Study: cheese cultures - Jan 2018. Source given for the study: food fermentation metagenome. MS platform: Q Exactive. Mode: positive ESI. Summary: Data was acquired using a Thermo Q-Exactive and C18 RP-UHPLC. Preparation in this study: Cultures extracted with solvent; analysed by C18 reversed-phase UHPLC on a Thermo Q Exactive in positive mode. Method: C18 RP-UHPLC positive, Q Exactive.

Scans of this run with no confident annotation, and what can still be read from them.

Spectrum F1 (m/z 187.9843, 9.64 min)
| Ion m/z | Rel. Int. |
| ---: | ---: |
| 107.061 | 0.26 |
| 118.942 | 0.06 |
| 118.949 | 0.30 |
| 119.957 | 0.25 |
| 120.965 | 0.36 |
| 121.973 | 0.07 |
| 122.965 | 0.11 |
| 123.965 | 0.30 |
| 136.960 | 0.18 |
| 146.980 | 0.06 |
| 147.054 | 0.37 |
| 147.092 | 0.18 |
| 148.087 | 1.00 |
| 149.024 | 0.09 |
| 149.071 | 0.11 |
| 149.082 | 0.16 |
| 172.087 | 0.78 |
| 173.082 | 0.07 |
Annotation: Reads as inorganic or metal-containing ion. A better scan would help confirm this.

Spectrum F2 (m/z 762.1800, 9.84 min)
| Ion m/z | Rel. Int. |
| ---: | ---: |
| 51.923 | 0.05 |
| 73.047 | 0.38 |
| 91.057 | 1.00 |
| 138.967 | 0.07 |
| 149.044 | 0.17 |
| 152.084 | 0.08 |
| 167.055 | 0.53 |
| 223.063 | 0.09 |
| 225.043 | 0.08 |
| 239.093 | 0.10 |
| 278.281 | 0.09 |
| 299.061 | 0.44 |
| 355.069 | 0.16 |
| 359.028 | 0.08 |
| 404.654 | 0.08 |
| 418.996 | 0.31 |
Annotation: Reads as siloxane background ion.

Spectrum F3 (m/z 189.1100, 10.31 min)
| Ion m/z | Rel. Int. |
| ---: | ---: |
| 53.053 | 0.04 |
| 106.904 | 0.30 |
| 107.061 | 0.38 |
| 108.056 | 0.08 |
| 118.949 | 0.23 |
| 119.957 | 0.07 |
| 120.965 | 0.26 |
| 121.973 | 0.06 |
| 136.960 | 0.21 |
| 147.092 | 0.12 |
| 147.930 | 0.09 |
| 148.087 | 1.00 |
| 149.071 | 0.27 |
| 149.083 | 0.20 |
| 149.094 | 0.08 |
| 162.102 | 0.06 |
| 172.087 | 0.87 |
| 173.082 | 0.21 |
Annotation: Small ions: 107.061 C6H7N2+.

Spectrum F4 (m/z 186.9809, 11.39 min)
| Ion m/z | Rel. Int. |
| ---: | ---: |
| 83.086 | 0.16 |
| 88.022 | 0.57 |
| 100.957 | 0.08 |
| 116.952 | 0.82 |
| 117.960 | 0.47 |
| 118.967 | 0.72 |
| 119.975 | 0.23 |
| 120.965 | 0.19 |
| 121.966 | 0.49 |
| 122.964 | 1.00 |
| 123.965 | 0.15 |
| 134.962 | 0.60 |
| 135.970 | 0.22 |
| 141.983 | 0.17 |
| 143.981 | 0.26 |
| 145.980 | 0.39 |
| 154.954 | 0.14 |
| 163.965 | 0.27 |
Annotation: Reads as inorganic or metal-containing ion.

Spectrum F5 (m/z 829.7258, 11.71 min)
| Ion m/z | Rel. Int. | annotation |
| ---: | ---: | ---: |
| 57.070 | 1.00 | C4H9+ |
| 67.055 | 0.27 | C5H7+ |
| 69.070 | 0.23 | C5H9+ |
| 71.086 | 0.78 | C5H11+ |
| 81.070 | 0.35 | C6H9+ |
| 83.086 | 0.31 | C6H11+ |
| 85.101 | 0.59 | C6H13+ |
| 95.085 | 0.74 | C7H11+ |
| 97.101 | 0.26 | C7H13+ |
| 109.101 | 0.41 | C8H13+ |
| 111.117 | 0.06 | C8H15+ |
| 123.117 | 0.18 | C9H15+ |
| 239.236 | 0.11 |  |
| 523.469 | 0.07 | C31H64NaO4+ |
| 545.453 | 0.19 | C33H62NaO4+ |
| 551.502 | 0.21 |  |
| 573.487 | 0.26 | C35H66NaO4+ |
| 829.726 | 0.39 | C51H98NaO6+ precursor |
Annotation: Ion formula probably C51H98NaO6+.

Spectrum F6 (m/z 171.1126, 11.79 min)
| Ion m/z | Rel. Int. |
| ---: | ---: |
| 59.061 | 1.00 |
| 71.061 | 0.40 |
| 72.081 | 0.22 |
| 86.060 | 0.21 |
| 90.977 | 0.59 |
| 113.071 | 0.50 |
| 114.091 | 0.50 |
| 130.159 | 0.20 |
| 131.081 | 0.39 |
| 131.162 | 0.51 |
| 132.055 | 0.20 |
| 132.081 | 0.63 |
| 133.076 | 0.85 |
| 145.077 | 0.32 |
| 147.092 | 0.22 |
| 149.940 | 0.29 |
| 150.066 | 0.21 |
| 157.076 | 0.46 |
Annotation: Ion formula probably C8H15N2O2+.

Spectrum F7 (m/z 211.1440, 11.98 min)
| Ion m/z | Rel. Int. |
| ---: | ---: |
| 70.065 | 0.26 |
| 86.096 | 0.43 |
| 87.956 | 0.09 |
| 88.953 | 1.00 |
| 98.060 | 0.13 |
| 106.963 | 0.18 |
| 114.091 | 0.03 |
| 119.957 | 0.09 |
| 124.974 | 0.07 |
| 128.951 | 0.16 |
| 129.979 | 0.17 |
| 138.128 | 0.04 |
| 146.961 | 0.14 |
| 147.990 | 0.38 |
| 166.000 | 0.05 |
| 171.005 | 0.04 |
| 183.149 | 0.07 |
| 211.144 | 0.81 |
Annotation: Ion formula C11H19N2O2+; adduct and structure open. Much of the strong signal is not assigned to this ion.

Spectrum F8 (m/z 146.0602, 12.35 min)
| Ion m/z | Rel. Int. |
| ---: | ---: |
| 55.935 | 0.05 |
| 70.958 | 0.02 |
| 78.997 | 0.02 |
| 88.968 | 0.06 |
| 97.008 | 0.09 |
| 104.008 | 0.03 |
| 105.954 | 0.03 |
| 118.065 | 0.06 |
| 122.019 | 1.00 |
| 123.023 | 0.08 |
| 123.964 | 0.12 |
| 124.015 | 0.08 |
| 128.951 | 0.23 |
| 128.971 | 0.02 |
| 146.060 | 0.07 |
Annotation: Ion formula C9H8NO+; adduct and structure open. A better scan would help confirm this. Much of the strong signal is not assigned to this ion.
